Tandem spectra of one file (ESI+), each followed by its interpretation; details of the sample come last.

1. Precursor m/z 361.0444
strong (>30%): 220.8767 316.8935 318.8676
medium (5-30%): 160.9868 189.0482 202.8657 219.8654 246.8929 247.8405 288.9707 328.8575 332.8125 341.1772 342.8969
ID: Reads as inorganic or metal-containing ion. Estimated probability 0.65. Elutes at 172 s.

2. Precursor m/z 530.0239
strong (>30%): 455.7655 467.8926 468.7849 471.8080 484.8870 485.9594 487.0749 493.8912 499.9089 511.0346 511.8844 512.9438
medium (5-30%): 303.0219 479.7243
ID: Reads as inorganic or metal-containing ion. Estimated probability 0.65. Elutes at 196 s.

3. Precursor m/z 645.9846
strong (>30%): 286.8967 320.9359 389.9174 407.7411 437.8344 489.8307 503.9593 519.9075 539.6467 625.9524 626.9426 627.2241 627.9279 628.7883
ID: Reads as inorganic or metal-containing ion. Estimated probability 0.65. Elutes at 190 s.

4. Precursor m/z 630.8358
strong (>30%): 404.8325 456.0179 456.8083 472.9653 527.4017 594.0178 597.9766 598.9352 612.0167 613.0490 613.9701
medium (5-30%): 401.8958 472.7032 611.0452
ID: Reads as inorganic or metal-containing ion. Estimated probability 0.65. Elutes at 214 s.

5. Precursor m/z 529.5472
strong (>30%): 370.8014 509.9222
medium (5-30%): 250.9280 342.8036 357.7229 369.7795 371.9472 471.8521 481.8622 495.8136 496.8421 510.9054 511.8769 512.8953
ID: Reads as inorganic or metal-containing ion. Estimated probability 0.65. Elutes at 201 s.

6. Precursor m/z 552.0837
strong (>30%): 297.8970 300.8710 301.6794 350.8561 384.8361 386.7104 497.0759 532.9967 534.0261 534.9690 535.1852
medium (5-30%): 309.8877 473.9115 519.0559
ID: Reads as inorganic or metal-containing ion. Estimated probability 0.65. Elutes at 248 s.

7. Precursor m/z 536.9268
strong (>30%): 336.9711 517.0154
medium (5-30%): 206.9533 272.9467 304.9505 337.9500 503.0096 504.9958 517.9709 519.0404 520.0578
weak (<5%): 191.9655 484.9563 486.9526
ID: Reads as inorganic or metal-containing ion. Estimated probability 0.65. Elutes at 323 s.

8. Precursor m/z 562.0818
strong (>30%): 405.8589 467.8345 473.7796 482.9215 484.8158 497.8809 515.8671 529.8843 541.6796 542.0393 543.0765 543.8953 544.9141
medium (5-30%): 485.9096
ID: Reads as inorganic or metal-containing ion. Estimated probability 0.65. Elutes at 225 s.

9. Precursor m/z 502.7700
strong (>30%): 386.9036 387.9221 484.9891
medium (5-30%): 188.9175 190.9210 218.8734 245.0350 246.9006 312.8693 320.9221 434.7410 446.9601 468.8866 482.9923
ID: Reads as inorganic or metal-containing ion. Estimated probability 0.65. Elutes at 232 s.

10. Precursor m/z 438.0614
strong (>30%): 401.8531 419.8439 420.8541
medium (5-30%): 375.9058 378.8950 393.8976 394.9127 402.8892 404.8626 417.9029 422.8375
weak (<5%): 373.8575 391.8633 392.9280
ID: Reads as inorganic or metal-containing ion. Estimated probability 0.65. Elutes at 433 s.

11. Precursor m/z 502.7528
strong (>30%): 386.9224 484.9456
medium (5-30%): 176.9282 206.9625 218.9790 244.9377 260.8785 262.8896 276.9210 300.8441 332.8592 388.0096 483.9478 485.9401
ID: Reads as inorganic or metal-containing ion. Estimated probability 0.65. Elutes at 227 s.

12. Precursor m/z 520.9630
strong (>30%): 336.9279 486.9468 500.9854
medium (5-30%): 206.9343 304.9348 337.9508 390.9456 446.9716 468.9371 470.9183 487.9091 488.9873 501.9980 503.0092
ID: Reads as inorganic or metal-containing ion. Estimated probability 0.65. Elutes at 346 s.

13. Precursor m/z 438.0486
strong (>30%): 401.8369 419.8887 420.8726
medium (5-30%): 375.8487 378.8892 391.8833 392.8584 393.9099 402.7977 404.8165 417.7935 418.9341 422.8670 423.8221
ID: Reads as inorganic or metal-containing ion. Estimated probability 0.65. Elutes at 440 s.

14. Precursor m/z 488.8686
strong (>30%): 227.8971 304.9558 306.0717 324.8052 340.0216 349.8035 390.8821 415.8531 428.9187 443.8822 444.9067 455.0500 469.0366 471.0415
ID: Reads as inorganic or metal-containing ion. Estimated probability 0.65. Elutes at 195 s.

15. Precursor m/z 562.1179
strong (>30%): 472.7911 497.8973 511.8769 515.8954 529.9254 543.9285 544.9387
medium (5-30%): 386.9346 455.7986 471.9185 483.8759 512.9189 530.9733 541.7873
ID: Reads as inorganic or metal-containing ion. Estimated probability 0.65. Elutes at 219 s.

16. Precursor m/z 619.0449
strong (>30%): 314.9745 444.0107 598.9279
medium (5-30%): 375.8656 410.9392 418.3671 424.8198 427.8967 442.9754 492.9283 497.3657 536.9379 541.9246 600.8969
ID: Reads as inorganic or metal-containing ion. Estimated probability 0.65. Elutes at 213 s.

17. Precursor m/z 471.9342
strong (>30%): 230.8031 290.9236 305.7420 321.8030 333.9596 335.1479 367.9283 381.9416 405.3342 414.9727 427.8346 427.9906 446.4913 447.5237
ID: Reads as inorganic or metal-containing ion. Estimated probability 0.65. Elutes at 141 s.

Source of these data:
Organism or sample type: Fungi
Instrument: amaZon X
Preparation in this study: Crude extracts of fungal strains in pure culture analysed by UPLC-ESI-MS/MS on an amaZon X ion trap.
Setting: root endosphere isolate
Method: UPLC-ESI-MS/MS, amaZon X
Material: crude extract of pure fungal culture
Project: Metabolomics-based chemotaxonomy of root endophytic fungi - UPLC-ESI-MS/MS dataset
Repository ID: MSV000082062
